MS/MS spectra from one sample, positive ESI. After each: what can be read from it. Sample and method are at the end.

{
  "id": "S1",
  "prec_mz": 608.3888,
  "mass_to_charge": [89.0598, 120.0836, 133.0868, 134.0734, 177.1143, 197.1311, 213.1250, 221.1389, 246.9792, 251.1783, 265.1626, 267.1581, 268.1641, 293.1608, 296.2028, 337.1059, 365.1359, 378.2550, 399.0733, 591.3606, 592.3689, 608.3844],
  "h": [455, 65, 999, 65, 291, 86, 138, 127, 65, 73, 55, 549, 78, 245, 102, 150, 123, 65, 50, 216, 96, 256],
  "ann": ["C4H9O2+", "", "C6H13O3+", "", "C8H17O4+", "", "", "C10H21O5+", "", "C19H23+", "", "C15H23O4+", "", "C13H25O7+", "C20H26NO+", "", "", "", "", "C26H55O14+ (NH3 lost)", "", "C26H58NO14+ precursor"]
}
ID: [M+NH4]+ of C26H54O14; best candidate, uncertain: HO-PEG13-OH, OCCOCCOCCOCCOCCOCCOCCOCCOCCOCCOCCOCCOCCO. Likely class: Organooxygen compounds. Confidence 0.68. tR 203 s.
Structure candidates for C26H54O14 [M+NH4]+, most likely first: HO-PEG13-OH, OCCOCCOCCOCCOCCOCCOCCOCCOCCOCCOCCOCCOCCO 0.68; none of these 0.32

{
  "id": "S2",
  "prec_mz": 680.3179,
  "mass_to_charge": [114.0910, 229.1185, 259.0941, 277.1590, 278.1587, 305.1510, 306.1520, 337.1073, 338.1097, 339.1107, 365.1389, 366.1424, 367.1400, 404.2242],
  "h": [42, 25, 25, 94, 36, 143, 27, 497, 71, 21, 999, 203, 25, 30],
  "ann": ["C6H12NO+", "", "", "C20H21O+", "", "C16H21N2O4+", "", "", "", "", "", "", "", ""]
}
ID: Ion C31H46N5O12+, likely [M+H]+ of C31H45N5O12; structure open. Likely class: Polypeptides. A better scan would help confirm this. Confidence 0.88. tR 204 s.
Structure candidates for C31H45N5O12 [M+H]+, most likely first: CC(=O)NC(C(=O)NC(Cc1ccc(O)cc1)C(=O)NC(C(=O)NC(CCC(=O)O)C(=O)NC(CCC(=O)O)C(=O)O)C(C)C)C(C)C (in silico) 0.11; none of these 0.89

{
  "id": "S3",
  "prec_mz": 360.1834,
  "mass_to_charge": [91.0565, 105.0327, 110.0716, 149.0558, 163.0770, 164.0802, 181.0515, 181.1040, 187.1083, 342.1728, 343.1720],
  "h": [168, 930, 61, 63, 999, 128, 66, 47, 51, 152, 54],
  "ann": ["", "C7H5O+", "", "", "C10H11O2+", "", "C9H9O4+", "", "", "C20H24NO4+ (H2O lost)", ""]
}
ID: [M+NH4]+ of C20H22O5; best candidate, uncertain: Di(propylene glycol) dibenzoate, CC(COCC(C)OC(=O)c1ccccc1)OC(=O)c1ccccc1. Likely class: Benzene and substituted derivatives. Confidence 0.61. tR 197 s.
Structure candidates for C20H22O5 [M+NH4]+, most likely first: Di(propylene glycol) dibenzoate, CC(COCC(C)OC(=O)c1ccccc1)OC(=O)c1ccccc1 0.61; 2-(2-benzoyloxypropoxy)propyl benzoate, CC(COC(=O)c1ccccc1)OCC(C)OC(=O)c1ccccc1 0.14; 2-(1-benzoyloxypropan-2-yloxy)propyl benzoate, CC(COC(=O)c1ccccc1)OC(C)COC(=O)c1ccccc1 0.06; 3-(3-benzoyloxypropoxy)propyl benzoate, O=C(OCCCOCCCOC(=O)c1ccccc1)c1ccccc1 0.04; none of these 0.15

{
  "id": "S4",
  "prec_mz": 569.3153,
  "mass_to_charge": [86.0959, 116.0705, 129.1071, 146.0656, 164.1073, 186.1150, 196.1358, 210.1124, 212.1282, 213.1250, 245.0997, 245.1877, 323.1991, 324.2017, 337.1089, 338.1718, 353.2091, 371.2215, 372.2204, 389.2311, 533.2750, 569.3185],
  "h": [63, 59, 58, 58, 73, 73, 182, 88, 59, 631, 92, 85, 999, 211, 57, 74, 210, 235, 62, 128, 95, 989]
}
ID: Ion formula probably C24H50NaO13+. This ion alone may not settle the call. tR 200 s.

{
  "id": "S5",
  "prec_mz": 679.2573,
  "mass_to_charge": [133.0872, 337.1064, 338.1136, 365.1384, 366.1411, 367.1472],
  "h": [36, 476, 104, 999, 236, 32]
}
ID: Ion formula probably C38H40NaO10+. This ion alone may not settle the call. Confidence 0.88. tR 212 s.

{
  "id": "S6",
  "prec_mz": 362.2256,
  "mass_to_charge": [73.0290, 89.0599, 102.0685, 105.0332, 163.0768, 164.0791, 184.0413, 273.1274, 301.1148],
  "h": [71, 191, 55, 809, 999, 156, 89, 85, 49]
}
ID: Fragments with one fitting formula: 89.0599 C4H9O2+, 73.0290 C3H5O2+. tR 216 s.

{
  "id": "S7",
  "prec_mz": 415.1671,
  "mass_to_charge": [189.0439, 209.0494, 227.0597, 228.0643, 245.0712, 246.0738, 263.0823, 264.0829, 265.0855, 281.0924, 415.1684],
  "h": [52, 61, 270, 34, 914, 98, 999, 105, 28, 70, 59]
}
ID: Ion formula probably C19H27O10+. May be an in-source fragment. Some main peaks are unassigned, so the spectrum may be mixed. tR 212 s.

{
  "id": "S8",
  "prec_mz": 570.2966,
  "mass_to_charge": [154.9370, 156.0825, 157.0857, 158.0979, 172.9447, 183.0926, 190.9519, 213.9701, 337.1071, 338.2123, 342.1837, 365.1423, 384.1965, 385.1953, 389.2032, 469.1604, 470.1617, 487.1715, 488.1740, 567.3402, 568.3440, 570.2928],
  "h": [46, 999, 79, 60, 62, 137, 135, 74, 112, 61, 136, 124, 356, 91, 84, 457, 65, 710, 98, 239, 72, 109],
  "ann": ["", "C11H10N+", "", "C11H12N+", "", "C12H11N2+", "", "", "", "", "", "C22H21O5+", "", "C18H29N2O7+", "", "", "", "", "", "", "", "C29H40N5O7+ precursor"]
}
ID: Ion formula probably C29H40N5O7+. Likely class: Carboxylic acids and derivatives. Confidence 0.60. tR 245 s.

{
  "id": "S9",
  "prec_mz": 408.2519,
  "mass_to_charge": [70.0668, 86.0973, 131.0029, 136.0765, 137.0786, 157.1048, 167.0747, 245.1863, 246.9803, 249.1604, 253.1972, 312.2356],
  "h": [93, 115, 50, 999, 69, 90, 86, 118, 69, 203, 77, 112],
  "ann": ["C4H8N+", "C5H12N+", "", "C8H10NO+", "", "", "", "C12H25N2O3+", "", "C14H21N2O2+", "C19H25+", ""]
}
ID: [M+H]+ of C21H33N3O5; a weak lead is Tyr-Leu-Ile, CCC(C)C(NC(=O)C(CC(C)C)NC(=O)C(N)Cc1ccc(O)cc1)C(=O)O or something close to it. Confidence 0.52. tR 207 s.
Structure candidates for C21H33N3O5 [M+H]+, most likely first: Tyr-Leu-Leu, CC(C)CC(NC(=O)C(CC(C)C)NC(=O)C(N)Cc1ccc(O)cc1)C(=O)O 0.04; Tyr-Leu-Ile, CCC(C)C(NC(=O)C(CC(C)C)NC(=O)C(N)Cc1ccc(O)cc1)C(=O)O 0.04; Neurotensin 11-13, CCC(C)C(NC(=O)C(N)Cc1ccc(O)cc1)C(=O)NC(CC(C)C)C(=O)O 0.03; Leu-Tyr-Ile, CCC(C)C(NC(=O)C(Cc1ccc(O)cc1)NC(=O)C(N)CC(C)C)C(=O)O 0.03; none of these 0.86

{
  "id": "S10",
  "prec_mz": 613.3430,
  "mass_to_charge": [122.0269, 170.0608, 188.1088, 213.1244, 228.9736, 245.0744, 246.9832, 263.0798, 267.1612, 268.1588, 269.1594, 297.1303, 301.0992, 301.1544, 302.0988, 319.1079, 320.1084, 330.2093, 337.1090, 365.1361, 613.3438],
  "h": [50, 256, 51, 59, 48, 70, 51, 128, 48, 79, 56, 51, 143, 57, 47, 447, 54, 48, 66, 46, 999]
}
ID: Ion formula probably C26H54NaO14+. This ion alone may not settle the call. tR 205 s.

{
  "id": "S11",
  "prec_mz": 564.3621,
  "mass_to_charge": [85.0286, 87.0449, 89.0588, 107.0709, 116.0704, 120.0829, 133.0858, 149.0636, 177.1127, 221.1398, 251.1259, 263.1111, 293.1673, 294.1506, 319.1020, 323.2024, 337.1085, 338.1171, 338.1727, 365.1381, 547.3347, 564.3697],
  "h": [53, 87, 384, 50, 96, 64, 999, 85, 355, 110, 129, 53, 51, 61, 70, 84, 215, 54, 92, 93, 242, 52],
  "ann": ["C4H5O2+", "C4H7O2+", "C4H9O2+ (*CCOCCO)", "C4H11O3+ (*OCCOCCO)", "", "", "C6H13O3+ (*CCOCCOCCO)", "", "C8H17O4+ (*CCOCCOCCOCCO)", "C10H21O5+ (*CCOCCOCCOCCOCCO)", "", "C11H19O7+", "", "C19H20NO2+", "", "", "", "", "", "", "C24H51O13+ (NH3 lost)", ""]
}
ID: [M+NH4]+ of C24H50O13, probably dodecaethylene glycol, OCCOCCOCCOCCOCCOCCOCCOCCOCCOCCOCCOCCO. Likely class: Organooxygen compounds. Confidence 0.89. tR 199 s.
Structure candidates for C24H50O13 [M+NH4]+, most likely first: dodecaethylene glycol, OCCOCCOCCOCCOCCOCCOCCOCCOCCOCCOCCOCCO 0.89; none of these 0.11

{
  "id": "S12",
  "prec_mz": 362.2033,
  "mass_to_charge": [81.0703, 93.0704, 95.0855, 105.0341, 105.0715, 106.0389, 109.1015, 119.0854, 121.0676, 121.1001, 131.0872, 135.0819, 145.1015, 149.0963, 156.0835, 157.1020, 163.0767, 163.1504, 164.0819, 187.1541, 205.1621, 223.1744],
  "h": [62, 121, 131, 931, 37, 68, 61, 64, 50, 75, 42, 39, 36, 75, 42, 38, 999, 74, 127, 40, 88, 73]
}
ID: Fragments with one fitting formula: 163.1504 C12H19+, 93.0704 C7H9+. tR 241 s.

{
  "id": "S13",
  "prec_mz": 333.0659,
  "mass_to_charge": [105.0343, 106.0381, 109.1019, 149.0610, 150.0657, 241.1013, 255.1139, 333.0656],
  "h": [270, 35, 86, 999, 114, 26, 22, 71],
  "ann": ["C7H5O+", "", "C8H13+", "C9H9O2+", "", "", "", "C12H14N4NaO4S+ precursor"]
}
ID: [M+Na]+ of C12H14N4O4S, probably Sulfadimethoxine, COc1cc(NS(=O)(=O)c2ccc(N)cc2)nc(OC)n1. This ion alone may not settle the call. Confidence 0.74. tR 233 s.

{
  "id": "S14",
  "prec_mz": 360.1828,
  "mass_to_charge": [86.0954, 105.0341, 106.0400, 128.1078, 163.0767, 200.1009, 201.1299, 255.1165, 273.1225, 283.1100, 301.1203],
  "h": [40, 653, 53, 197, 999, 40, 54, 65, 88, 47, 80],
  "ann": ["", "C7H5O+", "", "", "C10H11O2+", "", "C14H17O+", "", "", "", ""]
}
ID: [M+NH4]+ of C20H22O5; best candidate, uncertain: Di(propylene glycol) dibenzoate, CC(COCC(C)OC(=O)c1ccccc1)OC(=O)c1ccccc1. Likely class: Benzene and substituted derivatives. Confidence 0.60. tR 218 s.
Structure candidates for C20H22O5 [M+NH4]+, most likely first: Di(propylene glycol) dibenzoate, CC(COCC(C)OC(=O)c1ccccc1)OC(=O)c1ccccc1 0.60; 2-(2-benzoyloxypropoxy)propyl benzoate, CC(COC(=O)c1ccccc1)OCC(C)OC(=O)c1ccccc1 0.14; 2-(1-benzoyloxypropan-2-yloxy)propyl benzoate, CC(COC(=O)c1ccccc1)OC(C)COC(=O)c1ccccc1 0.06; 3-(3-benzoyloxypropoxy)propyl benzoate, O=C(OCCCOCCCOC(=O)c1ccccc1)c1ccccc1 0.04; none of these 0.16

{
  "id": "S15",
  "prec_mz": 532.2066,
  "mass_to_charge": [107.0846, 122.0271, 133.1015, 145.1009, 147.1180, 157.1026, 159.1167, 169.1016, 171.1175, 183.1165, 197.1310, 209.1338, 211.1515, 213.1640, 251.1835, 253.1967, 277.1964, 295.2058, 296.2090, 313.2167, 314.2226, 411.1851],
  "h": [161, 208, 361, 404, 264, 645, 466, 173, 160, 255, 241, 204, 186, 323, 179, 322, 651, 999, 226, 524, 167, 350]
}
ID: Fragments with one fitting formula: 147.1180 C11H15+. tR 198 s.

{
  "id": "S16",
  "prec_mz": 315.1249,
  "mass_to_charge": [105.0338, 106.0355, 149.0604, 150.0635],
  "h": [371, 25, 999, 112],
  "ann": ["C7H5O+", "", "C9H9O2+", ""]
}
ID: [M+H]+ of C18H18O5; best candidate, uncertain: Diethylene glycol dibenzoate, O=C(OCCOCCOC(=O)c1ccccc1)c1ccccc1. Confidence 0.56. tR 195 s.
Structure candidates for C18H18O5 [M+H]+, most likely first: Diethylene glycol dibenzoate, O=C(OCCOCCOC(=O)c1ccccc1)c1ccccc1 0.56; none of these 0.44

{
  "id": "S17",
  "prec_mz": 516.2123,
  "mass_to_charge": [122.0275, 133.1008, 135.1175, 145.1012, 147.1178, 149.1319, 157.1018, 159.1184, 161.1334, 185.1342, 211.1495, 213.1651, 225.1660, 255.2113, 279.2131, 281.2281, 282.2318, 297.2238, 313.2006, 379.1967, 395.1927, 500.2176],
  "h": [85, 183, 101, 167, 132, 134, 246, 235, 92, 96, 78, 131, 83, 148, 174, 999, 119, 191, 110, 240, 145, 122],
  "ann": ["C3H8NO2S+", "C10H13+", "C10H15+", "C11H13+", "C11H15+", "C11H17+", "C12H13+", "C12H15+", "C12H17+", "C14H17+", "C16H19+", "C16H21+", "", "C19H27+", "", "", "", "", "", "", "", ""]
}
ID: Ion formula probably C24H38NO7S2+. A better scan would help confirm this. Confidence 0.69. tR 224 s.

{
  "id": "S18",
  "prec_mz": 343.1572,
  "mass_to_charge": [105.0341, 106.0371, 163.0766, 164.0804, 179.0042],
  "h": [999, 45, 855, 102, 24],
  "ann": ["C7H5O+", "", "C10H11O2+", "", ""]
}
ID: [M+H]+ of C20H22O5; best candidate, uncertain: Di(propylene glycol) dibenzoate, CC(COCC(C)OC(=O)c1ccccc1)OC(=O)c1ccccc1. Confidence 0.61. tR 235 s.
Structure candidates for C20H22O5 [M+H]+, most likely first: Di(propylene glycol) dibenzoate, CC(COCC(C)OC(=O)c1ccccc1)OC(=O)c1ccccc1 0.61; 2-(2-benzoyloxypropoxy)propyl benzoate, CC(COC(=O)c1ccccc1)OCC(C)OC(=O)c1ccccc1 0.11; 3-(3-benzoyloxypropoxy)propyl benzoate, O=C(OCCCOCCCOC(=O)c1ccccc1)c1ccccc1 0.10; 2-(1-benzoyloxypropan-2-yloxy)propyl benzoate, CC(COC(=O)c1ccccc1)OC(C)COC(=O)c1ccccc1 0.09; none of these 0.09

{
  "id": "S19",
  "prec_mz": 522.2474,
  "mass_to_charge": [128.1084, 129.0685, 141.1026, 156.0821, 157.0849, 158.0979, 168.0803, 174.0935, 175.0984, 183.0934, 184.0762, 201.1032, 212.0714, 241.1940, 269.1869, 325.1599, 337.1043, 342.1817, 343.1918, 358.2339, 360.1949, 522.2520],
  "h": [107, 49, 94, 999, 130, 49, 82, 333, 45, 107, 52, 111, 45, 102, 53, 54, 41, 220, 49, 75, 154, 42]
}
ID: Precursor loses C6H10O5 to 360.1949, C6H12O6 to 342.1817. Fragments with one fitting formula: 156.0821 C11H10N+. tR 202 s.

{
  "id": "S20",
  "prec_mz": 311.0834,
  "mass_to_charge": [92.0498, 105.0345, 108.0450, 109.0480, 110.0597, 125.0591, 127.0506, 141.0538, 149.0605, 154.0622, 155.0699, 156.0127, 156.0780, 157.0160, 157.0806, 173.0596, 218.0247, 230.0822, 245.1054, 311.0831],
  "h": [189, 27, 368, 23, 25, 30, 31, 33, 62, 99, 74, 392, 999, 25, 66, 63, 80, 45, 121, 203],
  "ann": ["C6H6N+ (*c1ccc(N)cc1)", "", "C6H6NO+", "", "", "", "", "", "C9H9O2+", "C6H8N3O2+ (*Nc1cc(OC)nc(OC)n1)", "C8H11O3+", "C6H6NO2S+ (*S(=O)(=O)c1ccc(N)cc1)", "C6H10N3O2+ (*Nc1cc(OC)nc(OC)n1)", "", "", "", "C6H8N3O4S+ (*S(=O)(=O)Nc1cc(OC)nc(OC)n1)", "", "C12H13N4O2+ (H2O2S lost)", "C12H15N4O4S+ precursor"]
}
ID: [M+H]+ of C12H14N4O4S, probably Sulfadimethoxine, COc1cc(NS(=O)(=O)c2ccc(N)cc2)nc(OC)n1. Likely class: Benzene and substituted derivatives. Confidence 0.79. tR 231 s.
Structure candidates for C12H14N4O4S [M+H]+, most likely first: Sulfadimethoxine, COc1cc(NS(=O)(=O)c2ccc(N)cc2)nc(OC)n1 0.79; sulphamoprine, COc1cc(OC)nc(NS(=O)(=O)c2ccc(N)cc2)n1 0.09; Sulfadoxine, COc1ncnc(NS(=O)(=O)c2ccc(N)cc2)c1OC 0.05; none of these 0.07

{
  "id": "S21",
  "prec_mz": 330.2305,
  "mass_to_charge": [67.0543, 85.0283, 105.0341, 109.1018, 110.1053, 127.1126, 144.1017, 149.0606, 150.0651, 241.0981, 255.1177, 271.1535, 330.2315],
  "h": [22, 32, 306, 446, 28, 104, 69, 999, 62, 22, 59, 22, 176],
  "ann": ["", "", "C7H5O+", "C8H13+", "", "C8H15O+", "C7H14NO2+", "C9H9O2+", "", "", "", "", "C17H32NO5+ precursor"]
}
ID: Ion formula probably C17H32NO5+. Confidence 0.60. tR 234 s.

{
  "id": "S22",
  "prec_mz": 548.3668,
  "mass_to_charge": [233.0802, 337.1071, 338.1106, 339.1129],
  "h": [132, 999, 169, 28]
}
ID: Composition C24H54NO12+; not identified further. A better scan would help confirm this. Some main peaks are unassigned, so the spectrum may be mixed. tR 194 s.

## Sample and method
Organism: Homo sapiens
Mass spectrometer: maXis
Preparation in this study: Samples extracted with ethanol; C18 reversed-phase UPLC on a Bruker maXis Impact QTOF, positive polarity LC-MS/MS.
Method: C18 RP-UPLC maXis Impact positive mode
Material: feces
Clinical group: healthy late preterm infant
Tags: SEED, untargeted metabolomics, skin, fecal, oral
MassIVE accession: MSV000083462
